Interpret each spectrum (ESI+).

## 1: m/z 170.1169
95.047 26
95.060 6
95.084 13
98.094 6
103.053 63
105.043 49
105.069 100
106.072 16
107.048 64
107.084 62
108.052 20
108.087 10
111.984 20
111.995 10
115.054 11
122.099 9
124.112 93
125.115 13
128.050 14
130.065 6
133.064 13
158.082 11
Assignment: Likely formula C9H15NO2 ([M+H]+, ion C9H16NO2+). Observed at 1.8 min.
Annotated peaks: m/z 95.047 C6H7O+ | m/z 95.084 C7H11+ | m/z 98.094 C6H12N+ | m/z 103.053 C8H7+ | m/z 105.069 C8H9+ | m/z 107.048 C7H7O+ | m/z 107.084 C8H11+ | m/z 124.112 C8H14N+

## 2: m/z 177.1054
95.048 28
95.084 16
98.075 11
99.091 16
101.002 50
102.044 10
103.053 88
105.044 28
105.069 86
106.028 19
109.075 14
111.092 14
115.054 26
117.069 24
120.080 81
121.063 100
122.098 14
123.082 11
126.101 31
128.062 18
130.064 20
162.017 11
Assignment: By mass alone: 123.082 C8H11O+, 99.091 C5H11N2+. Formula: undetermined. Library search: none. Observed at 1.9 min.

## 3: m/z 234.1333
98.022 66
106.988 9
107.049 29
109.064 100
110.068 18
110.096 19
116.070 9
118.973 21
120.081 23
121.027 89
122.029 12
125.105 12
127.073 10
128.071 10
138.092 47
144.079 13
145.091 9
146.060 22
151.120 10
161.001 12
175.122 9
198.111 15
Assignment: Neutral losses: 2 H2O to 198.111. By mass alone: 116.070 C5H10NO2+. Formula: undetermined. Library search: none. Observed at 1.9 min.

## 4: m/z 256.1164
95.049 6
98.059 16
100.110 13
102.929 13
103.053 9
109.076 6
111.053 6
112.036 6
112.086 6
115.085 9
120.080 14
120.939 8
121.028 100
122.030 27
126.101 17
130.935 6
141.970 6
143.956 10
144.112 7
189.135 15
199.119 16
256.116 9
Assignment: By mass alone: 115.085 C5H11N2O+, 100.110 C6H14N+. Formula: undetermined. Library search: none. Observed at 1.9 min.

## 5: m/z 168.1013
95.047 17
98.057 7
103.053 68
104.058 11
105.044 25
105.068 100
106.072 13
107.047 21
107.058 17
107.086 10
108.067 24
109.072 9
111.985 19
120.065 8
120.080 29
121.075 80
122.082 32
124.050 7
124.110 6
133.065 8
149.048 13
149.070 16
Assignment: Likely formula C9H13NO2 ([M+H]+, ion C9H14NO2+). Some main peaks are unassigned, so the spectrum may be mixed. Observed at 1.9 min.

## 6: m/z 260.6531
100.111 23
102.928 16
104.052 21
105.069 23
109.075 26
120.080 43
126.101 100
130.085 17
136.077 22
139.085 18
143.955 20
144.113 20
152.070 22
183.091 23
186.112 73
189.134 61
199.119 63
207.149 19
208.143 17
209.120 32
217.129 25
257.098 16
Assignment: Formula: undetermined. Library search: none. Observed at 2.0 min.

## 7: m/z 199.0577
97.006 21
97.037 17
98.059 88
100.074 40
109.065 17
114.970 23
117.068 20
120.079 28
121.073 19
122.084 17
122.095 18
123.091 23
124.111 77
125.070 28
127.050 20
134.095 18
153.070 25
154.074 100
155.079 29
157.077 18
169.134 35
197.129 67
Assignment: Formula: undetermined. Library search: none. Observed at 2.0 min.

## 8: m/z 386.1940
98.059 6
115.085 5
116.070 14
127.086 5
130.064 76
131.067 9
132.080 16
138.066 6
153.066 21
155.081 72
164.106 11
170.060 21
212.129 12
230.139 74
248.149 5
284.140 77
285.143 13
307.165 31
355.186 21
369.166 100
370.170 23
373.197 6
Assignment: Neutral losses: NH3 to 369.166. By mass alone: 116.070 C5H10NO2+, 115.085 C5H11N2O+. Formula candidates: C17H28N3O7+ (98% of fragment height); C15H33NO8P+ (92% of fragment height). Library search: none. Observed at 2.0 min.

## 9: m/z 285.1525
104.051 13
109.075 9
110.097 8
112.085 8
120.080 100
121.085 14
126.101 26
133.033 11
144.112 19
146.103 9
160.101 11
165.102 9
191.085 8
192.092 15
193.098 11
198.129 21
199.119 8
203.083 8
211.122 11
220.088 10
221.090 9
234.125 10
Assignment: By mass alone: 110.097 C7H12N+. Formula: undetermined. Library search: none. Observed at 2.1 min.

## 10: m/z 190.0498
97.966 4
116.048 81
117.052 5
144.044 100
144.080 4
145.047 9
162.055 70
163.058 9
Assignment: Likely Kynurenic acid, O=C(O)c1cc(=O)c2ccccc2[nH]1 (C10H7NO3, [M+H]+). Observed at 2.1 min.
Annotated peaks: m/z 116.048 C8H6N+ | m/z 144.044 C9H6NO+ | m/z 162.055 C9H8NO2+
Chance of each structure for C10H7NO3 [M+H]+: 75% Kynurenic acid, O=C(O)c1cc(=O)c2ccccc2[nH]1 | 5% 8-hydroxy-2-quinolinecarboxylic acid, O=C(O)c1ccc2cccc(O)c2n1 | 20% not listed

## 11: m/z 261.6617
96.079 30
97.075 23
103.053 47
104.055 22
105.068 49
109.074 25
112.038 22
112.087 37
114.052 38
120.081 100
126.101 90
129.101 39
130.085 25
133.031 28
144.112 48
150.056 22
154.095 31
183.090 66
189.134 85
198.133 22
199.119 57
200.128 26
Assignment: Formula: undetermined. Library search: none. Observed at 2.2 min.

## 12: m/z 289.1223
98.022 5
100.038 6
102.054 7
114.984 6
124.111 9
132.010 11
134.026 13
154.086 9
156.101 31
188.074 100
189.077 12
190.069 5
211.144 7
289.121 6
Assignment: By mass alone: 102.054 C4H8NO2+. Formula candidates: C12H21N2O4S+ (91% of fragment height). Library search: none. Observed at 2.8 min.

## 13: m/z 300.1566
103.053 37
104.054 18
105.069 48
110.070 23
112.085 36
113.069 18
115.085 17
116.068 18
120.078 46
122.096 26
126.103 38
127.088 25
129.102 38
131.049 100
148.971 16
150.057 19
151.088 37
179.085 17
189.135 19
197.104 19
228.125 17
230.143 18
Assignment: Best ion formula, uncertain: C18H22NO3+. Observed at 3.3 min.
Annotated peaks: m/z 103.053 C8H7+ | m/z 105.069 C8H9+ | m/z 116.068 C5H10NO2+ | m/z 120.078 C8H10N+ | m/z 122.096 C8H12N+ | m/z 131.049 C9H7O+ | m/z 179.085 C14H11+

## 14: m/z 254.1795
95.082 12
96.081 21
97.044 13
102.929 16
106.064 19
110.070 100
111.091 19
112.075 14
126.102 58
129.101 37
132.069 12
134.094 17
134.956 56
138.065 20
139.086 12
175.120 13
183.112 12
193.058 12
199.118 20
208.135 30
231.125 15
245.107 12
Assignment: Formula: undetermined. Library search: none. Observed at 3.3 min.

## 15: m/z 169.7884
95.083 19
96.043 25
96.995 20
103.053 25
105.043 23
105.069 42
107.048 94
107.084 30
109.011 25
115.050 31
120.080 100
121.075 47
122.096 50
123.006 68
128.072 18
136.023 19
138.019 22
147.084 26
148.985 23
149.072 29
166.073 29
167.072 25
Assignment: Formula: undetermined. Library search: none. Observed at 3.4 min.

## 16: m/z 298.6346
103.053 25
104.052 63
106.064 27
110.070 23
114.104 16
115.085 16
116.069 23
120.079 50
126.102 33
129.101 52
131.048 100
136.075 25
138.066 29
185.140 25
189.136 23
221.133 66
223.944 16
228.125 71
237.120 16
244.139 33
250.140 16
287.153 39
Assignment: Formula: undetermined. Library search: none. Observed at 3.5 min.

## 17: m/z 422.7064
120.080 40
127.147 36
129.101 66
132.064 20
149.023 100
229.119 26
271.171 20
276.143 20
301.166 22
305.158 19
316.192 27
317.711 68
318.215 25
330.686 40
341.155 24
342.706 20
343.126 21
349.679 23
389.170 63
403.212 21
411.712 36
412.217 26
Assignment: By mass alone: 132.064 C5H10NO3+, 127.147 C9H19+. Formula: undetermined. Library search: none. Observed at 3.5 min.

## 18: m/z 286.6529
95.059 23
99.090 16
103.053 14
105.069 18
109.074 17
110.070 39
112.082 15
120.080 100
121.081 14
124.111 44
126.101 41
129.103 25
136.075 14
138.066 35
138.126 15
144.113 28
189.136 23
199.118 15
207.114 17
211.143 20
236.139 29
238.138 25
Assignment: Formula: undetermined. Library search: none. Observed at 3.5 min.

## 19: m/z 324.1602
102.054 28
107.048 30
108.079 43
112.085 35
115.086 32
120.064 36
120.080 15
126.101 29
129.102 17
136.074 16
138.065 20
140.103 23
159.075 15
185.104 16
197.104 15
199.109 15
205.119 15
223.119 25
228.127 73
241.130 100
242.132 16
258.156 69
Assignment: By mass alone: 120.064 C4H10NO3+, 115.086 C5H11N2O+, 102.054 C4H8NO2+. Formula: undetermined. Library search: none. Observed at 3.5 min.

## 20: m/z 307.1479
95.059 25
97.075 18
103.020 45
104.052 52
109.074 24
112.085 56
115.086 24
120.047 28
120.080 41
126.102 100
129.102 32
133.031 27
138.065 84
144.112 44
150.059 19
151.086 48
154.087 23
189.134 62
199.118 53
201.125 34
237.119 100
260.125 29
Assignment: By mass alone: 115.086 C5H11N2O+. Formula: undetermined. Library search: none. Observed at 3.5 min.

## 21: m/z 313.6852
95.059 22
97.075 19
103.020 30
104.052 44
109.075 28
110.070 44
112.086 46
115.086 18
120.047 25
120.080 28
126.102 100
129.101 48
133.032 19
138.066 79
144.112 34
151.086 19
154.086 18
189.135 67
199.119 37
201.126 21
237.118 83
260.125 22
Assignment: Formula: undetermined. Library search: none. Observed at 3.6 min.

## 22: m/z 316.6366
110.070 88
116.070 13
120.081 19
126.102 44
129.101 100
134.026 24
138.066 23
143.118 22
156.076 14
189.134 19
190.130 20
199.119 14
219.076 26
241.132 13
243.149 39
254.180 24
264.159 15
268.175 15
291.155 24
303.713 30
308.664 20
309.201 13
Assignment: By mass alone: 116.070 C5H10NO2+. Formula: undetermined. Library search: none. Observed at 3.6 min.

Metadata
Species: Photorhabdus or Xenorhabdus
Mass spectrometer: impact
Study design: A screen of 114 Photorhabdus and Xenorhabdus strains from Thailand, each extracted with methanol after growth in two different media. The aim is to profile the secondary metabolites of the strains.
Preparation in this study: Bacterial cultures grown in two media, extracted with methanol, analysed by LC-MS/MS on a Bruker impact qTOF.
Method: Bruker impact qTOF LC-MS/MS
Extract: methanol
Material: bacterial culture extract
Title: PhotoXeno Thai screen
Repository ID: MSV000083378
